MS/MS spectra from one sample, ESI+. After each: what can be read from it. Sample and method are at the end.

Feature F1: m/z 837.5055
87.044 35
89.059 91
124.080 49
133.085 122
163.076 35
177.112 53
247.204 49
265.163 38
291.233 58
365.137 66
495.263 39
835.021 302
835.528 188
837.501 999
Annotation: Low-mass fragments fit 89.059 C4H9O2+, 87.044 C4H7O2+. It comes off at 6.1 min.

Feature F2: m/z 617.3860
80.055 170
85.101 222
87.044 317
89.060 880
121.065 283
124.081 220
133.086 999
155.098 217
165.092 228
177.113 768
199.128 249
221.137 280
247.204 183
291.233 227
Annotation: Low-mass fragments fit 133.086 C6H13O3+, 89.060 C4H9O2+, 87.044 C4H7O2+. It comes off at 6.1 min.

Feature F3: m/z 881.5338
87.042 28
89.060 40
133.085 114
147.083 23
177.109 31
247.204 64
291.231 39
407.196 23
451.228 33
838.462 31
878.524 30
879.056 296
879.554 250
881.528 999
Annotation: Low-mass fragments fit 89.060 C4H9O2+. It comes off at 6.1 min.

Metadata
Organism: Homo sapiens
Instrument: maXis
Material: feces
Title: Danone fermentation study
